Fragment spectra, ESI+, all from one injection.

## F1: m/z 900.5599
medium (5-20%)	102.1277 171.0325 545.8627 578.9136 802.1653
large (20-100%)	526.8544 623.5029 [C41H67O4+] 640.4254 667.8929 697.5259 [C40H73O9+]
Assignment: Best ion formula, uncertain: C47H83NO13P+. Estimated probability 0.79. Retention 380 s. CE 23.

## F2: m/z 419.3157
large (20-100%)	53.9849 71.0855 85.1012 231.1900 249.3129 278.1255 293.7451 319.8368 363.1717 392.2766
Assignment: Best ion formula, uncertain: C26H43O4+. Much of the strong signal is not assigned to this ion. Retention 382 s. CE 23.

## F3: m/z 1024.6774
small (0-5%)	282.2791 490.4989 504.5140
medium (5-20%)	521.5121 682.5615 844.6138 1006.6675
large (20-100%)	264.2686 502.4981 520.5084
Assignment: The ion is C52H98NO18+. Much of the strong signal is not assigned to this ion. Retention 381 s. CE 23.

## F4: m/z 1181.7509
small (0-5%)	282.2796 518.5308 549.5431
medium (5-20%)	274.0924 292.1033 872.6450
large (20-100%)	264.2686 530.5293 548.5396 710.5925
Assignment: C59H109N2O21+; most likely C59H108N2O21 as [M+H]+. No structure assigned. Much of the strong signal is not assigned to this ion. Retention 378 s. CE 23.

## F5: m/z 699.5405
small (0-5%)	184.0734 517.4222 641.4143
medium (5-20%)	86.0964 [C5H12N+] 146.9817 [C2H5NaO4P+]
large (20-100%)	516.4744 [C32H63NNaO2+ (C5H14NO4P lost)] 640.4667 [C34H68NNaO6P+ (C3H9N lost)] 699.5403 [C37H77N2NaO6P+ (precursor)]
Assignment: C37H77N2NaO6P+; most likely C37H77N2O6P as [M+Na]+. No structure assigned. Estimated probability 0.94. Retention 390 s. CE 23.

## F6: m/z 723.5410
small (0-5%)	184.0733 665.4700
medium (5-20%)	86.0964 [C5H12N+]
large (20-100%)	540.4746 [C34H63NNaO2+ (C5H14NO4P lost)] 664.4670 [C36H68NNaO6P+ (C3H9N lost)] 723.5403 [C39H77N2NaO6P+ (precursor)]
Assignment: Tentatively the lipid SM 34:2;O2 (C39H77N2O6P, [M+Na]+). Estimated probability 0.55. Retention 385 s. CE 23.

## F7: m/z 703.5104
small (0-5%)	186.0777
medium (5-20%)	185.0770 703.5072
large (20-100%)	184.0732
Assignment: Lipid PC 30:2 (C38H72NO8P, [M+H]+); chains and positions are not fixed. What was isolated is the M+1 isotope of that ion. Estimated probability 0.93. Retention 385 s. CE 23.

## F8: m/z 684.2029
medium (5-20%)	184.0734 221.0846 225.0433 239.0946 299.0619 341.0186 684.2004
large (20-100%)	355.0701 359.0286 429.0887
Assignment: Reads as siloxane background ion. Estimated probability 0.95. Retention 387 s. CE 23.

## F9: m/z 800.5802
small (0-5%)	713.4130
large (20-100%)	184.0732 [C5H15NO4P+] 800.5805 [C44H83NO9P+ (precursor)]
Assignment: Probably PC 36:3;O, C44H82NO9P, as [M+H]+. Estimated probability 0.72. Retention 388 s. CE 23.

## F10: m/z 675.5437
large (20-100%)	184.0731 [C5H15NO4P+]
Assignment: C37H76N2O6P+; most likely C37H75N2O6P as [M+H]+. No structure assigned. Class: Sphingolipids. Estimated probability 0.98. Retention 387 s. CE 23.

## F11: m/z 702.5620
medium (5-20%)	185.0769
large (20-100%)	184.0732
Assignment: Lipid SM 34:2;O2 (C39H77N2O6P, [M+H]+); chains and positions are not fixed. What was isolated is the M+1 isotope of that ion. Estimated probability 0.91. The spectrum may be mixed. Retention 384 s. CE 23.

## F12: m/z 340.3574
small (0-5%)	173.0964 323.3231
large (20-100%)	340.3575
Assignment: The ion is C22H46NO+. A better scan would help confirm this. Retention 389 s. CE 23.

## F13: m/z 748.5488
large (20-100%)	184.0733 [C5H15NO4P+] 748.5487 [C40H79NO9P+ (precursor)]
Assignment: C40H79NO9P+; most likely C40H78NO9P as [M+H]+. No structure assigned. Estimated probability 0.79. Retention 385 s. CE 23.

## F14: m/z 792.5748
medium (5-20%)	96.0761 101.0744 205.9603 352.7155 430.8075 607.5560 664.4688
large (20-100%)	184.0731 [C5H15NO4P+] 665.4711 724.5477 [C38H79NO9P+ (C4H4O lost)]
Assignment: Best ion formula, uncertain: C42H83NO10P+. Estimated probability 0.77. Retention 388 s. CE 23.

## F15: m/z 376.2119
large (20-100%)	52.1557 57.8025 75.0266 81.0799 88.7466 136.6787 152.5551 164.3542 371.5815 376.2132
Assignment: Best ion formula, uncertain: C21H30NO5+. Another ion of the same compound would help confirm this. Much of the strong signal is not assigned to this ion. Retention 382 s. CE 23.

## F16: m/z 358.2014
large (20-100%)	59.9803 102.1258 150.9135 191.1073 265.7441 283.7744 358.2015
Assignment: Best ion formula, uncertain: C21H28NO4+. Retention 378 s. CE 23.

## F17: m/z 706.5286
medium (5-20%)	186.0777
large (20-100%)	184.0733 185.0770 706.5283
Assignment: Probably PC 30:1, C38H74NO8P, as [M+H]+. What was isolated is the M+2 isotope of that ion. Estimated probability 0.84. Retention 389 s. CE 23.

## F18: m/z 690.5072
medium (5-20%)	690.5064 [C37H73NO8P+ (precursor)]
large (20-100%)	184.0733 [C5H15NO4P+]
Assignment: Tentatively the lipid PC 29:1 (C37H72NO8P, [M+H]+). A better scan would help confirm this. Estimated probability 0.68. Retention 379 s. CE 23.

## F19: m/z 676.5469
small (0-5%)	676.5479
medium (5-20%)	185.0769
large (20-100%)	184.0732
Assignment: Tentatively the lipid SM 32:1;O2 (C37H75N2O6P, [M+H]+). What was isolated is the M+1 isotope of that ion. Estimated probability 0.68. Retention 378 s. CE 23.

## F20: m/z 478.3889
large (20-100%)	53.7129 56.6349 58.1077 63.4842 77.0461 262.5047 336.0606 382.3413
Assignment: Best ion formula, uncertain: C29H52NO4+. Much of the strong signal is not assigned to this ion. Retention 384 s. CE 23.

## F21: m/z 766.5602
medium (5-20%)	148.9651 189.9910 472.3319 625.5112 642.5092 700.4859
large (20-100%)	102.1278 [C6H16N+] 184.0738 [C5H15NO4P+] 639.4557 698.5308 [C36H77NO9P+ (C4H4O lost)]
Assignment: Best ion formula, uncertain: C40H81NO10P+. A better scan would help confirm this. Estimated probability 0.77. Retention 384 s. CE 23.

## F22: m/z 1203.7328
small (0-5%)	1159.7383
medium (5-20%)	913.6397
large (20-100%)	912.6373 [C48H91NNaO13+] 1203.7325 [C59H108N2NaO21+ (precursor)]
Assignment: C59H108N2NaO21+; most likely C59H108N2O21 as [M+Na]+. No structure assigned. Estimated probability 0.88. Retention 379 s. CE 23.
Possible structures for C59H108N2O21 [M+Na]+ (probability): 30% GM3 d18:1/18:0, CCCCCCCCCCCCCC=CC(O)C(COC1OC(CO)C(OC2OC(CO)C(O)C(OC3(C(=O)O)CC(O)C(NC(C)=O)C(C(O)C(O)CO)O3)C2O)C(O)C1O)NC(=O)CCCCCCCCCCCCCCCCC; 6% GM3 d20:1/16:0, CCCCCCCCCCCCCCCC=CC(O)C(COC1OC(CO)C(OC2OC(CO)C(O)C(OC3(C(=O)O)CC(O)C(NC(C)=O)C(C(O)C(O)CO)O3)C2O)C(O)C1O)NC(=O)CCCCCCCCCCCCCCC; 5% CCCCC=CCCCCCCC(=O)NC(COC1OC(CO)C(OC2OC(CO)C(O)C(OC3(C(=O)O)CC(O)C(NC(C)=O)C(C(O)C(O)CO)O3)C2O)C(O)C1O)C(O)CCCCCCCCCCCCCCCCCCCC; 4% CCCCCCCCCCCCC=CC(O)C(COC1OC(CO)C(OC2OC(CO)C(O)C(OC3(C(=O)O)CC(O)C(NC(C)=O)C(C(O)C(O)CO)O3)C2O)C(O)C1O)NC(=O)CCCCCCCCCCCCCCCCCC; 4% CCCCCCCCCCCC=CC(O)C(COC1OC(CO)C(OC2OC(CO)C(O)C(OC3(C(=O)O)CC(O)C(NC(C)=O)C(C(O)C(O)CO)O3)C2O)C(O)C1O)NC(=O)CCCCCCCCCCCCCCCCCCC; 51% not listed

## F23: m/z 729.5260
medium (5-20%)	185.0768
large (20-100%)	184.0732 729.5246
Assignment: Lipid PC 32:3 (C40H74NO8P, [M+H]+); chains and positions are not fixed. What was isolated is the M+1 isotope of that ion. Estimated probability 0.90. Retention 389 s. CE 23.

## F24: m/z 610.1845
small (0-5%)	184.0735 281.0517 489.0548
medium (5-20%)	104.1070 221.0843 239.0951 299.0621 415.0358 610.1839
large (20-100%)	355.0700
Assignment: Reads as siloxane background ion. Estimated probability 0.95. Retention 380 s. CE 23.

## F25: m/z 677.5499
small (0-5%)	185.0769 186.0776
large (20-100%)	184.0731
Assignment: Tentatively the lipid SM 32:1;O2 (C37H75N2O6P, [M+H]+). What was isolated is the M+2 isotope of that ion. Estimated probability 0.67. Retention 381 s. CE 23.

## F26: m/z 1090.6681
small (0-5%)	700.4954 910.6069 1073.6620
medium (5-20%)	1054.6453 [C60H88N5O11+ (2 H2O lost)]
large (20-100%)	1072.6570 [C60H90N5O12+ (H2O lost)] 1090.6677 [C60H92N5O13+ (precursor)]
Assignment: C60H92N5O13+; most likely C60H91N5O13 as [M+H]+. No structure assigned. A better scan would help confirm this. Estimated probability 0.71. Retention 383 s. CE 23.
Possible structures for C60H91N5O13 [M+H]+ (probability): 17% Sanglifehrin A, CCC1CC(C)C2(NC1=O)OC(CC(O)C(C)CCC=CC=C(C)C1CC=CC=CC(O)C(C)C(O)C(CCC(C)=O)C(=O)NC(C(C)C)C(=O)NC(Cc3cccc(O)c3)C(=O)N3CCCC(N3)C(=O)O1)C(C)C(O)C2C; 8% CCC1CC(C)C2(NC1=O)OC(CC(O)C(C)CCC=CC=C(C)C1CC=CC(O)CC(O)C(C)C(O)C(CCC(C)=O)C(=O)NC(C(C)C)C(=O)NC(Cc3cccc(O)c3)C(=O)N3CCCC(N3)C(=O)O1)C(C)C=C2C; 6% CCC1CC(C)C2(NC1=O)OC(CC(O)C(C)CCC=CC(O)C(C)C1CC=CC=CC(O)C(C)C(O)C(CCC(C)=O)C(=O)NC(C(C)C)C(=O)NC(Cc3cccc(O)c3)C(=O)N3CCCC(N3)C(=O)O1)C(C)C=C2C; 5% CCC1CC(C)C2(NC1=O)OC(CC(O)C(C)CCC(O)CC=C(C)C1CC=CC=CC(O)C(C)C(O)C(CCC(C)=O)C(=O)NC(C(C)C)C(=O)NC(Cc3cccc(O)c3)C(=O)N3CCCC(N3)C(=O)O1)C(C)C=C2C; 5% CCC1CC(C)C2(NC1=O)OC(CC(O)C(C)CCC=CC=C(C)C1CC=CC=CC(O)C(C)C(O)C(CCC(C)=O)C(=O)NC(C(C)C)C(=O)NC(c3ccc(C)c(O)c3)C(=O)N3CCCC(N3)C(=O)O1)C(C)C(O)C2C; 59% not listed

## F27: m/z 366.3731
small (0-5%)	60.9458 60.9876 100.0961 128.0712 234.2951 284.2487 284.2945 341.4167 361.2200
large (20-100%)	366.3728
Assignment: Best ion formula, uncertain: C24H48NO+. Retention 377 s. CE 23.

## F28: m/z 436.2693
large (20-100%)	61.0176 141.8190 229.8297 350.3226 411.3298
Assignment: Best ion formula, uncertain: C24H38NO6+. Much of the strong signal is not assigned to this ion. Retention 383 s. CE 23.

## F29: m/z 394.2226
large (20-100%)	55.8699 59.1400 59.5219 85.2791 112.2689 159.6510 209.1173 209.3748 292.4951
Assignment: Best ion formula, uncertain: C21H32NO6+. A better scan would help confirm this. Retention 377 s. CE 23.

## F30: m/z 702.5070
medium (5-20%)	185.0769 702.5022 [C38H73NO8P+ (precursor)]
large (20-100%)	184.0731 [C5H15NO4P+]
Assignment: Probably PC 30:2, C38H72NO8P, as [M+H]+. Estimated probability 0.87. The spectrum may be mixed. Retention 385 s. CE 23.

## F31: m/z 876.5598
medium (5-20%)	102.1279 281.7023 426.4891
large (20-100%)	104.1071 184.0732 [C5H15NO4P+] 302.1372 546.1904 599.5052 758.5705 [C42H81NO8P+ (C3H2O5 lost)]
Assignment: Best ion formula, uncertain: C45H83NO13P+. Estimated probability 0.74. Retention 382 s. CE 23.

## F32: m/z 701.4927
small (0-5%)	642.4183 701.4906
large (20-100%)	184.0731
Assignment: Best ion formula, uncertain: C36H72NNaO8P+. What was isolated is the M+1 isotope of that ion. Estimated probability 0.76. The spectrum may be mixed. Retention 385 s. CE 23.

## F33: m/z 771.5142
small (0-5%)	361.2719 588.4664 712.4594
medium (5-20%)	120.9659 184.0730 313.2737 [C19H37O3+] 339.2891 [C21H39O3+]
large (20-100%)	433.2323 [C19H39NaO7P+] 459.2479 [C21H41NaO7P+] 771.5155 [C40H77NaO10P+ (precursor)]
Assignment: Best ion formula, uncertain: C40H77NaO10P+. Retention 384 s. CE 23.

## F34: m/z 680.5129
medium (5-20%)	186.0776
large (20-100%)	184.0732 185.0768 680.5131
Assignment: Tentatively the lipid PC 28:0 (C36H72NO8P, [M+H]+). What was isolated is the M+2 isotope of that ion. Estimated probability 0.65. Retention 383 s. CE 23.

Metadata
Organism: Homo sapiens
Instrument: Thermo Orbitrap Exploris 240
Sample: treatment: HCMV infection (TB40/E-GFP); strain: HFF-hTERT fibroblasts; time: 24 hours post infection; material: cultured fibroblast cells; sample source: Primary human fibroblast cells (HFF)
Data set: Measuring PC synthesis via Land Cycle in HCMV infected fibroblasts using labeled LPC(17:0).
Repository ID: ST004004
